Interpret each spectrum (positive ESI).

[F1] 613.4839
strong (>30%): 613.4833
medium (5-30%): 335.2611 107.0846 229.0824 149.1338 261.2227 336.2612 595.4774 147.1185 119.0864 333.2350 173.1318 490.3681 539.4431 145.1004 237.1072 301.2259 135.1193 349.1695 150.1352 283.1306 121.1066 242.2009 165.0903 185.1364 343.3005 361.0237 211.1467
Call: The ion is C39H65O5+. This scan alone may not settle the call. Retention time: 658 s.

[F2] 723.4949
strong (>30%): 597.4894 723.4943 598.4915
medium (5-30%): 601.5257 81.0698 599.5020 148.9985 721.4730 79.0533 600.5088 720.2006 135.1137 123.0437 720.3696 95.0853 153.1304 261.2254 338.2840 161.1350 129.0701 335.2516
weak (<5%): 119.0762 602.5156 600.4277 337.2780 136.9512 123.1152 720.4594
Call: Likely formula C41H71O8P ([M+H]+, ion C41H72O8P+). Likely class: Glycerophospholipids. Retention time: 660 s.
Ranked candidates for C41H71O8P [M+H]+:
CCC=CCC=CCC=CCCCCCCCC(=O)OC(COC(=O)CCCCCCCC=CCC=CCCCCC)COP(=O)(O)OCC (0.08)
CCC=CCC=CCC=CCC=CCCCCCCCCC(=O)OC(COC(=O)CCCCCCCC=CCCCC)COP(=O)(O)OCC (0.08)
CCC=CCC=CCC=CCCCCCCCCCC(=O)OC(COC(=O)CCCCCCCC=CCC=CCCC)COP(=O)(O)OCC (0.07)
CCC=CCC=CCC=CCCCCCC(=O)OC(COC(=O)CCCCCCCCCC=CCC=CCCCCC)COP(=O)(O)OCC (0.07)
CCC=CCC=CCC=CCC=CCCCCCCC(=O)OC(COC(=O)CCCCCCCC=CCCCCCC)COP(=O)(O)OCC (0.07)
not listed (0.63)
Annotated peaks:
723.4943 = precursor
600.5088 = C39H68O4+•
599.5020 = C39H67O4+
597.4894 = C39H65O4+
129.0701 = C10H9+
123.0437 = C7H7O2+
95.0853 = C7H11+
81.0698 = C6H9+
79.0533 = C6H7+

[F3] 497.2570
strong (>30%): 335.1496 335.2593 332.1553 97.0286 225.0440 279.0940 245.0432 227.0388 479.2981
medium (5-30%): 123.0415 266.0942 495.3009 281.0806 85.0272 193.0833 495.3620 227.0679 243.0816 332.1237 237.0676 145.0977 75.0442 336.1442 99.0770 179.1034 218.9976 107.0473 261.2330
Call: Low-mass fragments fit 97.0286 C5H5O2+, 75.0442 C3H7O2+. Retention time: 662 s.

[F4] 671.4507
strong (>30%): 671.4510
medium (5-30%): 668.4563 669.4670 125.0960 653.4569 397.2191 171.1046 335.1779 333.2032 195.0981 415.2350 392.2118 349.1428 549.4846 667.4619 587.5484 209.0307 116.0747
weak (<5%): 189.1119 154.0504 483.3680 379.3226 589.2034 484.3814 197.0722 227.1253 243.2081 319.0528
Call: Ion formula probably C38H64NaO8+. This scan alone may not settle the call. Retention time: 663 s.

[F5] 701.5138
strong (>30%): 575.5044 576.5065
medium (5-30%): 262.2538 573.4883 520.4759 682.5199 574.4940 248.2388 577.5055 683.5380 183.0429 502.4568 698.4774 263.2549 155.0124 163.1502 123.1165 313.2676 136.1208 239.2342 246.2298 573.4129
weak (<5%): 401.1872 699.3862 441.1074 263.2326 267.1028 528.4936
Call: Tentatively 1-palmitoyl-2-linoleoyl-glycero-3-phosphoethanol, CCCCCC=CCC=CCCCCCCCC(=O)OC(COC(=O)CCCCCCCCCCCCCCC)COP(=O)(O)OCC or a related isomer (C39H73O8P, [M+H]+). Likely class: Glycerophospholipids. Retention time: 663 s.
Ranked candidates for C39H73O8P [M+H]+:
1-palmitoyl-2-linoleoyl-glycero-3-phosphoethanol, CCCCCC=CCC=CCCCCCCCC(=O)OC(COC(=O)CCCCCCCCCCCCCCC)COP(=O)(O)OCC (0.41)
CCCCCC=CCC=CCCCCCCCC(=O)OCC(COP(=O)(O)OCC)OC(=O)CCCCCCCCCCCCCCC (0.05)
not listed (0.54)
Annotated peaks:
575.5044 = C37H67O4+
574.4940 = C37H66O4+•
573.4883 = C37H65O4+
267.1028 = C17H15O3+
123.1165 = C9H15+

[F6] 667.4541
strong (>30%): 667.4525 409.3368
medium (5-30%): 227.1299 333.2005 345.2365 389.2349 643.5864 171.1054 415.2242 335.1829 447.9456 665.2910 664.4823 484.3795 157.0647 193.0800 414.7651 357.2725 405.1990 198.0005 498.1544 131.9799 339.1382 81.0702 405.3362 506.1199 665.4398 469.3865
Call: Low-mass fragments fit 81.0702 C6H9+. Retention time: 663 s.

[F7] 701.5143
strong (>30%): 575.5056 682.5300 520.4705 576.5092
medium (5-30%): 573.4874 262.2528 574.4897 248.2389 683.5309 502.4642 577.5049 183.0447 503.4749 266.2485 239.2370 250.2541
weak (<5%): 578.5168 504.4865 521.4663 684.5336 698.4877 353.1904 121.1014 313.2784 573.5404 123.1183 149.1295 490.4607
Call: Tentatively 1-palmitoyl-2-linoleoyl-glycero-3-phosphoethanol, CCCCCC=CCC=CCCCCCCCC(=O)OC(COC(=O)CCCCCCCCCCCCCCC)COP(=O)(O)OCC or a related isomer (C39H73O8P, [M+H]+). This scan alone may not settle the call. Retention time: 664 s.
Ranked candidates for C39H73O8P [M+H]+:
1-palmitoyl-2-linoleoyl-glycero-3-phosphoethanol, CCCCCC=CCC=CCCCCCCCC(=O)OC(COC(=O)CCCCCCCCCCCCCCC)COP(=O)(O)OCC (0.23)
CCCCCC=CCC=CCCCCCCCC(=O)OCC(COP(=O)(O)OCC)OC(=O)CCCCCCCCCCCCCCC (0.04)
CCCCCCCC=CCCCCCCCC(=O)OCC(COP(=O)(O)OCC)OC(=O)CCCCCCCC=CCCCCCCC (0.03)
CCCCCC=CCCCCCCCC(=O)OCC(COP(=O)(O)OCC)OC(=O)CCCCCCCC=CCCCCCCCCC (0.03)
CCCCC=CCCCCCCCC(=O)OCC(COP(=O)(O)OCC)OC(=O)CCCCCCCCCC=CCCCCCCCC (0.03)
not listed (0.64)
Annotated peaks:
575.5056 = C37H67O4+
573.4874 = C37H65O4+
239.2370 = C16H31O+
183.0447 = C12H7O2+

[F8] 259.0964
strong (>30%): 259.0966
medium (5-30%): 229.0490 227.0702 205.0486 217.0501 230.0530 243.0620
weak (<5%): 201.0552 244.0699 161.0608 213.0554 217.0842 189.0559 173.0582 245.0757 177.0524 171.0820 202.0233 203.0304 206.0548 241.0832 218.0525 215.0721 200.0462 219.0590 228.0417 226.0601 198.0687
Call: Neutral losses: CH4O to 227.0702, C3H6 to 217.0501, C2H6O to 213.0554. Ranked ion formulas (unconfirmed): C15H15O4+ (score 0.95, explains 44%). If right, neutral C15H14O4, [M+H]+. If C15H15O4+: main product ions: 229.0490 C13H9O4+, 227.0702 C14H11O3+, 217.0501 C12H9O4+, 213.0554 C13H9O3+, 205.0486 C11H9O4+, 201.0552 C12H9O3+. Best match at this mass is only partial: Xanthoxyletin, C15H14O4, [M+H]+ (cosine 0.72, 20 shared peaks). Retention time: 665 s.

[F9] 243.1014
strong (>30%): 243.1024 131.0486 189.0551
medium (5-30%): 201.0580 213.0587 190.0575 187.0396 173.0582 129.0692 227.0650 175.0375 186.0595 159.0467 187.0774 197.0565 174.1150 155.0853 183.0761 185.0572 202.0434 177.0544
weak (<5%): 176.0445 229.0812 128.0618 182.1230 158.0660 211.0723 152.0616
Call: The ion is C15H15O3+. This scan alone may not settle the call. Retention time: 665 s.

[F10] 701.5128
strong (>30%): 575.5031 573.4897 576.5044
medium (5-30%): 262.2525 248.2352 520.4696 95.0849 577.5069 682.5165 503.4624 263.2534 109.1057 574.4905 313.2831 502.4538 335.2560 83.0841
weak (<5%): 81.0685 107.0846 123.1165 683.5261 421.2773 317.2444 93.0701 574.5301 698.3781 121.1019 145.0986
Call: Likely 1-palmitoyl-2-linoleoyl-glycero-3-phosphoethanol, CCCCCC=CCC=CCCCCCCCC(=O)OC(COC(=O)CCCCCCCCCCCCCCC)COP(=O)(O)OCC or a close isomer (C39H73O8P, [M+H]+). Likely class: Glycerophospholipids. Retention time: 665 s.
Ranked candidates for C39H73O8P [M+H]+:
1-palmitoyl-2-linoleoyl-glycero-3-phosphoethanol, CCCCCC=CCC=CCCCCCCCC(=O)OC(COC(=O)CCCCCCCCCCCCCCC)COP(=O)(O)OCC (0.08)
CCCCCCCC=CCCCCCCCC(=O)OCC(COP(=O)(O)OCC)OC(=O)CCCCCCCC=CCCCCCCC (0.07)
CCCCCC=CCCCCCCCC(=O)OCC(COP(=O)(O)OCC)OC(=O)CCCCCCCC=CCCCCCCCCC (0.05)
CCCCC=CCCCCCCCC(=O)OCC(COP(=O)(O)OCC)OC(=O)CCCCCCCCCC=CCCCCCCCC (0.05)
not listed (0.75)
Annotated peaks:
575.5031 = C37H67O4+
573.4897 = C37H65O4+
503.4624 = C37H59+
123.1165 = C9H15+
121.1019 = C9H13+
107.0846 = C8H11+
95.0849 = C7H11+
93.0701 = C7H9+

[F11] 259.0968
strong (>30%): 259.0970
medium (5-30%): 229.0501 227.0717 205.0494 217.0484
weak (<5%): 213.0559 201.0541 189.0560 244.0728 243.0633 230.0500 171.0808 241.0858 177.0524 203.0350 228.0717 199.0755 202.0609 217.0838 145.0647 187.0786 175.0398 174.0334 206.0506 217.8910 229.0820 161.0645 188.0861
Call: The ion is C15H15O4+. This scan alone may not settle the call. Retention time: 667 s.
Annotated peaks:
259.0970 = precursor
244.0728 = C14H12O4+•
241.0858 = C15H13O3+ (H2O lost)
229.0501 = C13H9O4+ (C2H6 lost)
205.0494 = C11H9O4+ (C4H6 lost)
201.0541 = C12H9O3+ (C3H6O lost)
199.0755 = C13H11O2+ (C2H4O2 lost)
175.0398 = C10H7O3+ (C5H8O lost)
171.0808 = C12H11O+ (C3H4O3 lost)
145.0647 = C10H9O+

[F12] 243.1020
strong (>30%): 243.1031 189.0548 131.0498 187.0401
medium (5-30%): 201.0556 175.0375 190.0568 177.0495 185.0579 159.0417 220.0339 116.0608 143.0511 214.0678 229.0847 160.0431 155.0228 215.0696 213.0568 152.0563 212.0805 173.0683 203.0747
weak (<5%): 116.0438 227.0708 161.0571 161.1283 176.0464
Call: Neutral losses: C3H6 to 201.0556, C4H8 to 187.0401. Low-mass fragments fit 161.1283 C7H17N2O2+. Retention time: 667 s.

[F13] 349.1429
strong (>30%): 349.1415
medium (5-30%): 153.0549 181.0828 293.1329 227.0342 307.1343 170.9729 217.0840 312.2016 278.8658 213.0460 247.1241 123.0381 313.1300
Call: Ion formula probably C20H22NaO4+. This ion alone may not settle the call. Retention time: 667 s.

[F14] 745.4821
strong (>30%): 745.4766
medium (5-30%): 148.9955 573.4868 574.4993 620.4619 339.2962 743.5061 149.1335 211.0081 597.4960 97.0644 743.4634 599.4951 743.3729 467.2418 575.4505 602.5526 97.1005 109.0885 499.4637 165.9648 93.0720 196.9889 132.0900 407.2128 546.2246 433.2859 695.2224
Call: Ion formula probably C41H71NaO8P+. This ion alone may not settle the call. Retention time: 668 s.

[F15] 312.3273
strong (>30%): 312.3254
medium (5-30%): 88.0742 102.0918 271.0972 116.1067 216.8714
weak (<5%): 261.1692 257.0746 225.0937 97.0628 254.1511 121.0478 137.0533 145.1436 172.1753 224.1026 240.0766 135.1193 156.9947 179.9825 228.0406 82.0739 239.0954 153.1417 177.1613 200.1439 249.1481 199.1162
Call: Ion formula probably C20H42NO+. This scan alone may not settle the call. Retention time: 669 s.

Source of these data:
Species: Citrus sinensis
Acquired on: maXis 4G
Preparation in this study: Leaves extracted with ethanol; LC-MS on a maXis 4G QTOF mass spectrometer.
Method: maXis 4G LC-MS
Material: leaf
Extract: ethanol
Project: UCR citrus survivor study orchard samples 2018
